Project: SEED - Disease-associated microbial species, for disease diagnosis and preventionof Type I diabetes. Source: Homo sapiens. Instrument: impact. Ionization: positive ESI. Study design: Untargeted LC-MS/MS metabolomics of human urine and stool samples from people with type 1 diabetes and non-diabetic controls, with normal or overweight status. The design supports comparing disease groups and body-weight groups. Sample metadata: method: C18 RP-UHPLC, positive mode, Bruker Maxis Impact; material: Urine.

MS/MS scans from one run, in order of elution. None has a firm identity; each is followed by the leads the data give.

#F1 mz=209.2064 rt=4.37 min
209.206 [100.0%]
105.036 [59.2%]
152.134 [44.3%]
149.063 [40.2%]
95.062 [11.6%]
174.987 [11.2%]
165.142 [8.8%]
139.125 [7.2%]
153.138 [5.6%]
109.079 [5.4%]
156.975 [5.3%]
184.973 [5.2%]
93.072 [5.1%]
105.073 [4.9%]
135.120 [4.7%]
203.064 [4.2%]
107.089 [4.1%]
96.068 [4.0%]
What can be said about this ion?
Unassigned.

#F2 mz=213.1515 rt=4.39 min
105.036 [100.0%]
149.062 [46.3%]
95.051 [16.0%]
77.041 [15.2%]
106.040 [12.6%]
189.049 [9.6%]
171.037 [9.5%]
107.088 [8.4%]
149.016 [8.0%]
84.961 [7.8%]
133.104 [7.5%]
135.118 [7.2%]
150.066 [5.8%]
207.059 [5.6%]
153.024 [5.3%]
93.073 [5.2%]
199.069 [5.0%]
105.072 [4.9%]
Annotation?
Tentative composition C12H21O3+. A better scan would help confirm this. Some main peaks are unassigned, so the spectrum may be mixed.

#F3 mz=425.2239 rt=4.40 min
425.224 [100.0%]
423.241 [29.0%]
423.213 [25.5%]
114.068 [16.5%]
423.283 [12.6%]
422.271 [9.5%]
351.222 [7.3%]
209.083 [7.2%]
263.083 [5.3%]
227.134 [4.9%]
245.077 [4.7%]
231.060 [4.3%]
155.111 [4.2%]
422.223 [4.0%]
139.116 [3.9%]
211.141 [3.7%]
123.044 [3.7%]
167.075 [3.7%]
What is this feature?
Losses from the precursor: C2H2O3 to 351.222.

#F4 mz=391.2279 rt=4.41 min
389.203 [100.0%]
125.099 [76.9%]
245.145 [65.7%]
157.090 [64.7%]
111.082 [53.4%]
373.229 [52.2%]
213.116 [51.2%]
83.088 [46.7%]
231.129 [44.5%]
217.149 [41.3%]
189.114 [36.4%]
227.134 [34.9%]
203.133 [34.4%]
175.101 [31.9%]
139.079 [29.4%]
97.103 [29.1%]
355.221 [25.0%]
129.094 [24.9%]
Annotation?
By mass alone: 111.082 C7H11O+.

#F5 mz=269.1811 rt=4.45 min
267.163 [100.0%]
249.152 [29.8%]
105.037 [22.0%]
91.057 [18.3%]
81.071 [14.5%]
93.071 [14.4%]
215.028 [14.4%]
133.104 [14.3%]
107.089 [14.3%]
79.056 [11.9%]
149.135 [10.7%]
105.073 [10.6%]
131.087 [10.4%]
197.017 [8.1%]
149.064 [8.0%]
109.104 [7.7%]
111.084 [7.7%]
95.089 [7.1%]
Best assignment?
By mass alone: 93.071 C7H9+, 81.071 C6H9+, 79.056 C6H7+.

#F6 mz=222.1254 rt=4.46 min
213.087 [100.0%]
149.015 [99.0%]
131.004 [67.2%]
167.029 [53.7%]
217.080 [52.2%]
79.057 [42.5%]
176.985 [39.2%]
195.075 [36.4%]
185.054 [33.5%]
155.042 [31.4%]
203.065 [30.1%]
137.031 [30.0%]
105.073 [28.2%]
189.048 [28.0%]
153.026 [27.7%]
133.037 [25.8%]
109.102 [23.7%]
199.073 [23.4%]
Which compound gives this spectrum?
By mass alone: 109.102 C8H13+.

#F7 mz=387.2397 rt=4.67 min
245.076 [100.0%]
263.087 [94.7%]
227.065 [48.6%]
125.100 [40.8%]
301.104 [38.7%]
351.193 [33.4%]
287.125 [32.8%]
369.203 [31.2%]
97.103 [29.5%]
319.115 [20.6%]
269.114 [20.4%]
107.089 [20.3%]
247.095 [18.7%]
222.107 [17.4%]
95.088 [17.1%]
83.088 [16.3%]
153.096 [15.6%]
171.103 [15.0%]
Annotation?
Tentative composition C20H35O7+. A better scan would help confirm this. Some main peaks are unassigned, so the spectrum may be mixed.

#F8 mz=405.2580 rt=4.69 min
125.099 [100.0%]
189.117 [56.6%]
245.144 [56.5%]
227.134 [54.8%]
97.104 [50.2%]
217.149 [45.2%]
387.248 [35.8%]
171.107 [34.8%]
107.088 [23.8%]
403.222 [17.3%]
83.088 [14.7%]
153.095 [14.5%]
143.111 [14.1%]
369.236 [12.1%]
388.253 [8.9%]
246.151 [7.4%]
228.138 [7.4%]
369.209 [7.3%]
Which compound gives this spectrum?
Losses from the precursor: H2O to 387.248, 2 H2O to 369.236.

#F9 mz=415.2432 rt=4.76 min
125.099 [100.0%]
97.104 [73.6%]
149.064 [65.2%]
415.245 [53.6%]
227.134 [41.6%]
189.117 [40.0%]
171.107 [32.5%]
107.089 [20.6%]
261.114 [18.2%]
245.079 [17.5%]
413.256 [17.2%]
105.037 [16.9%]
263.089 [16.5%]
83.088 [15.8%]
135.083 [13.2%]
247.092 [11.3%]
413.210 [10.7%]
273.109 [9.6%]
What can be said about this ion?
No confident match or formula.

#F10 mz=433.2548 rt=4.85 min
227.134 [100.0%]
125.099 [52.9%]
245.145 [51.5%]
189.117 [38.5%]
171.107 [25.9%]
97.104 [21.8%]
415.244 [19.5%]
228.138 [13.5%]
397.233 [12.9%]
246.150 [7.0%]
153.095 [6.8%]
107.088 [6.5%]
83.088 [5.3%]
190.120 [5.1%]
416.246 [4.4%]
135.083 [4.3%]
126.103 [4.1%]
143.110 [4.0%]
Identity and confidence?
Losses from the precursor: H2O to 415.244, 2 H2O to 397.233.

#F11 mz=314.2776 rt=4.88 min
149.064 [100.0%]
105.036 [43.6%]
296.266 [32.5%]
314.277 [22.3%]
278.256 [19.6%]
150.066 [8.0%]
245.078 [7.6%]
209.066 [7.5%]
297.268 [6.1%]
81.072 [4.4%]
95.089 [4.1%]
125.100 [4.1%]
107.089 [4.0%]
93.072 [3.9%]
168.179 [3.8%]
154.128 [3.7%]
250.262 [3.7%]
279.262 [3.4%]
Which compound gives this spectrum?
Losses from the precursor: H2O to 296.266, 2 H2O to 278.256.

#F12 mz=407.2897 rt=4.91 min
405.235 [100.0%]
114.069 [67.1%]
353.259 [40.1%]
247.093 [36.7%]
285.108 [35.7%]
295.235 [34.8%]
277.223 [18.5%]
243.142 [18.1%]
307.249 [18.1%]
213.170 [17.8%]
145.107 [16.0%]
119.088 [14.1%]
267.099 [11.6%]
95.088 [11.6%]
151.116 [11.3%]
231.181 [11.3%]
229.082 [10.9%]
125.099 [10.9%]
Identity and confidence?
Losses from the precursor: 3 H2O to 353.259. By mass alone: 95.088 C7H11+.

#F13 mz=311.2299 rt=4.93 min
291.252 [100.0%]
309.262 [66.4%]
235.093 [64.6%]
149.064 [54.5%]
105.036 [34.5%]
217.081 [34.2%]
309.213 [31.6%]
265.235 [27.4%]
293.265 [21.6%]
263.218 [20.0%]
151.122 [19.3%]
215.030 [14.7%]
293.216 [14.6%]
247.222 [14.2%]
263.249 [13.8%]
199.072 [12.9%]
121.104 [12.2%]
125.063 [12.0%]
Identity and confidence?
Unknown.

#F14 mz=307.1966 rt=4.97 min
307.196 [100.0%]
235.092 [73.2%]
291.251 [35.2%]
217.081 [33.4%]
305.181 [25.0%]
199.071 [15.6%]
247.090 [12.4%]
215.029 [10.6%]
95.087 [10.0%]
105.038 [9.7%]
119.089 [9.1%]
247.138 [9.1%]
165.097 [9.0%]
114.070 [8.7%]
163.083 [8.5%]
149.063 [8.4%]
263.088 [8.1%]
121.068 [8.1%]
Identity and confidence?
By mass alone: 95.087 C7H11+.

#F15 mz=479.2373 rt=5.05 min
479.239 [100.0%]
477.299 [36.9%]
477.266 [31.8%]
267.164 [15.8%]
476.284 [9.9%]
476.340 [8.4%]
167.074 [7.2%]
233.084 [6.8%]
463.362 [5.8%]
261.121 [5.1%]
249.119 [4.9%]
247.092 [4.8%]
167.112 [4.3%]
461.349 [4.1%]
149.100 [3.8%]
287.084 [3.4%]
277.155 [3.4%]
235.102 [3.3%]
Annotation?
No confident match or formula.

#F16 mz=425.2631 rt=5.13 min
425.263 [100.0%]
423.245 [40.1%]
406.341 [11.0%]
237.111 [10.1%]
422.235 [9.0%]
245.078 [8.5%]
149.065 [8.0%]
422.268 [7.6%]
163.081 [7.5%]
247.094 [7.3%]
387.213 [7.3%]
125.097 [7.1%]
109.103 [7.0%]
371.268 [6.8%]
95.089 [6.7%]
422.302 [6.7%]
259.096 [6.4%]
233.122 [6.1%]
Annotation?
By mass alone: 109.103 C8H13+.

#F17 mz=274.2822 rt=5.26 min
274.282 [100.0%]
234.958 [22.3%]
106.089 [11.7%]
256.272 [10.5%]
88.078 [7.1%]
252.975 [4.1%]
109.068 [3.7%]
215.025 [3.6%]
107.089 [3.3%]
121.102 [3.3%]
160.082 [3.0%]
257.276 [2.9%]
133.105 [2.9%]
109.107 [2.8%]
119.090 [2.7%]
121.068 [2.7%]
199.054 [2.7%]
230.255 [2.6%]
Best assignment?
Losses from the precursor: H2O to 256.272.

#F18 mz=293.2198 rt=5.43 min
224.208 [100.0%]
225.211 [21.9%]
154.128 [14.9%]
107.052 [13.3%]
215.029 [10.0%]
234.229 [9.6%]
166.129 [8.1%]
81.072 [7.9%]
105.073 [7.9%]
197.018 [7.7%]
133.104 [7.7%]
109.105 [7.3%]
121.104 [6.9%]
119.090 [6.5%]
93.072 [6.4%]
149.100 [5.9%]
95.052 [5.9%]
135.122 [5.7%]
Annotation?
By mass alone: 93.072 C7H9+, 81.072 C6H9+.

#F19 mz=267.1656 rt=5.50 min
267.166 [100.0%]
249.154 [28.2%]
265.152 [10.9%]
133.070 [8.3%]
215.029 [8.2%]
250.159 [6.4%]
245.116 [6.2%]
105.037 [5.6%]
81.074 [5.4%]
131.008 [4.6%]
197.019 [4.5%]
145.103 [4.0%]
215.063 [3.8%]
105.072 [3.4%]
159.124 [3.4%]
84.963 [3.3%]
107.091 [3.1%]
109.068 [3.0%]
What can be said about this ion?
Losses from the precursor: H2O to 249.154.

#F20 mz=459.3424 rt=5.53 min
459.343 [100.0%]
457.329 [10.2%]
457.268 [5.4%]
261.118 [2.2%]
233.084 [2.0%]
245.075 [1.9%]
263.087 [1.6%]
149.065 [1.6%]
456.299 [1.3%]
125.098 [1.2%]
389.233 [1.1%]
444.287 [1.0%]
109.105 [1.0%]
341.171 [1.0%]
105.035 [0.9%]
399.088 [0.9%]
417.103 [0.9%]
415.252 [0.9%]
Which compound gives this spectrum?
No annotation.

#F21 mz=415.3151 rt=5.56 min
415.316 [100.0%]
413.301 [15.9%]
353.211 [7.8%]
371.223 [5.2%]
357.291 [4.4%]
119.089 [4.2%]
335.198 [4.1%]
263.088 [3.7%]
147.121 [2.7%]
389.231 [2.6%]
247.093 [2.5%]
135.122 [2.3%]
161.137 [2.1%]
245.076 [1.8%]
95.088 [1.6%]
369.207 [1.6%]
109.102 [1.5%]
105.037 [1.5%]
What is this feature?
By mass alone: 109.102 C8H13+.

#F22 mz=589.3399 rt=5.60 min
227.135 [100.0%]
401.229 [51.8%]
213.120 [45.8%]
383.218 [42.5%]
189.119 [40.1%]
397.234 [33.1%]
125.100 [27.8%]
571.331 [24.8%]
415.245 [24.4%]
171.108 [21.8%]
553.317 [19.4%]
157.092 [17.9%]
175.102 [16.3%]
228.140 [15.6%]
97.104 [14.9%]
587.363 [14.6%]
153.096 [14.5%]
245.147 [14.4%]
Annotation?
Losses from the precursor: H2O to 571.331, 2 H2O to 553.317.

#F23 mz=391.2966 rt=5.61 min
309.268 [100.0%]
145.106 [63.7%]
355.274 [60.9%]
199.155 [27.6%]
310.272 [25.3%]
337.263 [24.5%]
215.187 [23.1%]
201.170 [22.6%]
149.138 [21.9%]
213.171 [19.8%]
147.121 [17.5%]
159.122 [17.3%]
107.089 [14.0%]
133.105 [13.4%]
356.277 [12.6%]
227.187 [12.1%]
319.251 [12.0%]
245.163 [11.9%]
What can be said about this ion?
Losses from the precursor: 2 H2O to 355.274, 3 H2O to 337.263.

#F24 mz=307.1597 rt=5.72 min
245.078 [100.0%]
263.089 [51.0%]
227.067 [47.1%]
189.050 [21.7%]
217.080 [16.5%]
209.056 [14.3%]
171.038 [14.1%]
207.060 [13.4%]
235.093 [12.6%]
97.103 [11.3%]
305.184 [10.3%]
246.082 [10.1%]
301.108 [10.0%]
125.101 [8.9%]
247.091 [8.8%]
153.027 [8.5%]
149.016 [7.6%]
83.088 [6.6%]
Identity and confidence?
By mass alone: 171.038 C6H7N2O4+, 97.103 C7H13+.

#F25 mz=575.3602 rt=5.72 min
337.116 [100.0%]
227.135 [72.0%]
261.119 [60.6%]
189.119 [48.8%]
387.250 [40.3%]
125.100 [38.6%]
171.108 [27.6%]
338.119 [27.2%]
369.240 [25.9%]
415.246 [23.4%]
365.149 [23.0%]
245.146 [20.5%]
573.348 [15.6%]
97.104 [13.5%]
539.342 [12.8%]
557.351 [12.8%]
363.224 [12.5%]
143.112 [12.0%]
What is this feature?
Losses from the precursor: H2O to 557.351, 2 H2O to 539.342.
